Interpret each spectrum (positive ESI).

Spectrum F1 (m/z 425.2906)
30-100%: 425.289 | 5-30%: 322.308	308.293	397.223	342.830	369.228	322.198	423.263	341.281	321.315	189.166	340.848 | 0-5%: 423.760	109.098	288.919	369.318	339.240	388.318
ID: Ion formula probably C22H42NaO6+. This ion alone may not settle the call. Elutes at 411 s.

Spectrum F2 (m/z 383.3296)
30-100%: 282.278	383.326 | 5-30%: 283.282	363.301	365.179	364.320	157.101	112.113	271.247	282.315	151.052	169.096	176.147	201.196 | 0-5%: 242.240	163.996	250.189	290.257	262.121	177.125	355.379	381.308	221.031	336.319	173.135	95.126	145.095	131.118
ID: Fragments with one fitting formula: 112.113 C7H14N+. Ranked ion formulas (unconfirmed): C22H43N2O3+ (score 0.16, explains 56%). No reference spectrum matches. Elutes at 414 s.

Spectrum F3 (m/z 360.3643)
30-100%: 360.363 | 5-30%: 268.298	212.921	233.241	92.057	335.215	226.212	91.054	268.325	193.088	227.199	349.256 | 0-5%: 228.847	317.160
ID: [M]+ of C25H46N; probably Cetalkonium, CCCCCCCCCCCCCCCC[N+](C)(C)Cc1ccccc1 or a near isomer. Elutes at 415 s.

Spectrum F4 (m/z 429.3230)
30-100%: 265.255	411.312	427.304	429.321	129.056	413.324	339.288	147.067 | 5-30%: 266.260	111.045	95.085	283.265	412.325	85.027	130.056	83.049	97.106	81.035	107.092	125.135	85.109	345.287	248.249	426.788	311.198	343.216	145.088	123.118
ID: Ion formula probably C24H45O6+. (p = 0.56). Elutes at 415 s.
Peaks:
m/z 429.321 C24H45O6+ (precursor)
m/z 411.312 C24H43O5+
m/z 343.216 C18H31O6+
m/z 339.288 C21H39O3+
m/z 283.265 C18H35O2+
m/z 265.255 C18H33O+
m/z 147.067 C6H11O4+
m/z 129.056 C6H9O3+
m/z 123.118 C9H15+
m/z 111.045 C6H7O2+
m/z 95.085 C7H11+
m/z 85.027 C4H5O2+
m/z 83.049 C5H7O+
m/z 81.035 C5H5O+

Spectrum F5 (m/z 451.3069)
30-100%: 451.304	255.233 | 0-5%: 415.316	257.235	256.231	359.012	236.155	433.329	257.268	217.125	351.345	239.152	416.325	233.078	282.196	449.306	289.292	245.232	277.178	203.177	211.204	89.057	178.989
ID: Ion formula probably C24H44NaO6+. This ion alone may not settle the call. (p = 0.62). Elutes at 420 s.
Peaks:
m/z 451.304 C24H44NaO6+ (precursor)
m/z 255.233 C16H31O2+

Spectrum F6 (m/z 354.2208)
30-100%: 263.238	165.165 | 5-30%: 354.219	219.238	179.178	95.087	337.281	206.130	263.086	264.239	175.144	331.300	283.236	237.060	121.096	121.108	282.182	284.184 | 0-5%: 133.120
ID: Fragments with one fitting formula: 165.165 C12H21+, 121.096 C4H13N2O2+, 95.087 C7H11+. No formula scored well. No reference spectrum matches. Elutes at 423 s.

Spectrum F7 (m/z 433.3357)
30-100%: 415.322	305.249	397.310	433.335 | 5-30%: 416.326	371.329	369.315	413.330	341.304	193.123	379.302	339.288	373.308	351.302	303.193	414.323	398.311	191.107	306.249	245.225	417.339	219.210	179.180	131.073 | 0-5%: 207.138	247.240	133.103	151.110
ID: Ion formula probably C27H45O4+. This scan alone may not settle the call. (p = 0.69). Elutes at 424 s.
Peaks:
m/z 415.322 C27H43O3+
m/z 397.310 C27H41O2+
m/z 379.302 C27H39O+
m/z 373.308 C25H41O2+
m/z 371.329 C26H43O+
m/z 369.315 C26H41O+
m/z 351.302 C26H39+
m/z 341.304 C21H41O3+
m/z 339.288 C21H39O3+
m/z 305.249 C20H33O2+
m/z 303.193 C19H27O3+
m/z 247.240 C18H31+
m/z 245.225 C18H29+
m/z 219.210 C16H27+
m/z 207.138 C13H19O2+
m/z 193.123 C12H17O2+
m/z 191.107 C12H15O2+
m/z 179.180 C13H23+
m/z 151.110 C10H15O+
m/z 133.103 C10H13+

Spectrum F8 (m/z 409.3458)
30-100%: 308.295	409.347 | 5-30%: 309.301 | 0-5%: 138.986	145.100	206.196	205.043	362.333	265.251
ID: Ranked ion formulas (unconfirmed): C24H45N2O3+ (score 0.10, explains 71%). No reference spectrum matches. Elutes at 424 s.

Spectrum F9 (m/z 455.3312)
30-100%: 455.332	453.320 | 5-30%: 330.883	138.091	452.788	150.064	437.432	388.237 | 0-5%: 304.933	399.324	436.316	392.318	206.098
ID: Ion formula probably C24H48NaO6+. This ion alone may not settle the call. Elutes at 424 s.

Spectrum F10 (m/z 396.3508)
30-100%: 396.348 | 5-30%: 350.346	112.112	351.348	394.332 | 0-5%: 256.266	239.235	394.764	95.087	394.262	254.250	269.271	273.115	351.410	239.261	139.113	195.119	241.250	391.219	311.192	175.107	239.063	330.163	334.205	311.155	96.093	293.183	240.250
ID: Ion formula probably C24H46NO3+. This scan alone may not settle the call. (p = 0.73). Elutes at 431 s.
Peaks:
m/z 396.348 C24H46NO3+ (precursor)
m/z 350.346 C23H44NO+
m/z 256.266 C16H34NO+
m/z 254.250 C16H32NO+
m/z 239.235 C16H31O+
m/z 139.113 C9H15O+
m/z 112.112 C7H14N+
m/z 95.087 C7H11+

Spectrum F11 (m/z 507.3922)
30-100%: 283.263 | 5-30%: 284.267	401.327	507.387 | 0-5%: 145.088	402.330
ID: Ion formula probably C27H55O8+. (p = 0.58). Elutes at 436 s.
Chance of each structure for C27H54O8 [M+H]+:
CCCCCCCCCCCCCCCC(=O)OCCOCC(O)COCCOCCOCCO (in silico): 0.14
other: 0.86
Peaks:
m/z 507.387 C27H55O8+ (precursor)
m/z 401.327 C23H45O5+
m/z 283.263 C18H35O2+

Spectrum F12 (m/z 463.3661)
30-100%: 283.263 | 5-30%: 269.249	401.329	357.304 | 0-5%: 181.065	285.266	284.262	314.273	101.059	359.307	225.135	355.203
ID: C25H51O7+; most likely C25H50O7 as [M+H]+. No structure assigned. Likely class: Glycerolipids. This scan alone may not settle the call. (p = 0.90). Elutes at 439 s.
Chance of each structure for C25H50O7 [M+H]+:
CCCCCCCCCCCCCCCC(=O)OCCOCC(O)COCCOCCO (in silico): 0.13
CCCCCCCCCCCCCCCC(=O)OCCOCC(COCCO)OCCO (in silico): 0.05
other: 0.82
Peaks:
m/z 401.329 C23H45O5+
m/z 357.304 C21H41O4+
m/z 283.263 C18H35O2+
m/z 269.249 C17H33O2+

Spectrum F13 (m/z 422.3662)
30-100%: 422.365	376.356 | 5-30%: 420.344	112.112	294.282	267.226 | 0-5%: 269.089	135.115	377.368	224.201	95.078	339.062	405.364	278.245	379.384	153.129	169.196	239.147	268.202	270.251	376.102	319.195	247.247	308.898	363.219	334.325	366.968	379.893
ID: Fragments with one fitting formula: 169.196 C12H25+, 153.129 C10H17O+, 112.112 C7H14N+. Ranked ion formulas (unconfirmed): C26H48NO3+ (score 0.40, explains 68%). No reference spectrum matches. Elutes at 440 s.

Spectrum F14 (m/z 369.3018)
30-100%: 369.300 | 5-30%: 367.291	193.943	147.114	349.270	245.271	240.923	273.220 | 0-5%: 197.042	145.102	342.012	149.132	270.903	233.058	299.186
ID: Ion formula probably C22H41O4+. This scan alone may not settle the call. Elutes at 444 s.

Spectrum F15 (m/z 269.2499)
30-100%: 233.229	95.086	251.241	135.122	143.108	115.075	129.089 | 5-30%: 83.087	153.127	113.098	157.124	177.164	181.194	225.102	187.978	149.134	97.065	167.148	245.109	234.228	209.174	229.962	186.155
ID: C17H33O2+; most likely C17H32O2 as [M+H]+. No structure assigned. (p = 0.70). Elutes at 445 s.
Peaks:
m/z 233.229 C17H29+
m/z 181.194 C13H25+
m/z 153.127 C10H17O+
m/z 143.108 C8H15O2+
m/z 115.075 C6H11O2+
m/z 113.098 C7H13O+
m/z 97.065 C6H9O+
m/z 95.086 C7H11+
m/z 83.087 C6H11+

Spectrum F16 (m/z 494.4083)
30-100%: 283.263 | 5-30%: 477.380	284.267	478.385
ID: Ion formula C26H56NO7+; adduct and structure open. Much of the strong signal is not assigned to this ion. Elutes at 458 s.

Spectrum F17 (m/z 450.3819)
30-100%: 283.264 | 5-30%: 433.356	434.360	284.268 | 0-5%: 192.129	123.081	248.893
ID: Ion formula C24H52NO6+; adduct and structure open. Much of the strong signal is not assigned to this ion. Elutes at 459 s.

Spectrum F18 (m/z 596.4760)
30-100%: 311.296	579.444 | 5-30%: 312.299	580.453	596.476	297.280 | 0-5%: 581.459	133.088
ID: Ion formula probably C31H66NO9+. (p = 0.56). Elutes at 472 s.
Chance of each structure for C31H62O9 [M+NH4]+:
CCCCCCCCCCCCCCCCCC(=O)OCCOCC(COCCOCCOCCO)OCCO (in silico): 0.10
CCCCCCCCCCCCCCCCCC(=O)OCCOCC(O)COCCOCCOCCOCCO (in silico): 0.03
other: 0.87
Peaks:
m/z 596.476 C31H66NO9+ (precursor)
m/z 579.444 C31H63O9+
m/z 311.296 C20H39O2+
m/z 297.280 C19H37O2+

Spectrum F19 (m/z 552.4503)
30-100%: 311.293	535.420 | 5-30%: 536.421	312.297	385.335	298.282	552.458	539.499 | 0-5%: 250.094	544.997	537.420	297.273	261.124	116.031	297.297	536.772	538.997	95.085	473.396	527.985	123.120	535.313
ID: Ion formula probably C29H62NO8+. Elutes at 474 s.

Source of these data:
Species: Homo sapiens
Acquired on: maXis
Preparation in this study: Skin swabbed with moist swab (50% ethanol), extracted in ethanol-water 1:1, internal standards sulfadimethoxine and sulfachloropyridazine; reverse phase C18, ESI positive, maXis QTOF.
Method: C18 reverse phase, ESI positive, maXis
Extract: ethanol-water 1:1
Material: facial skin swab
Clinical group: healthy
Study: Shiseido skin samples
Accession: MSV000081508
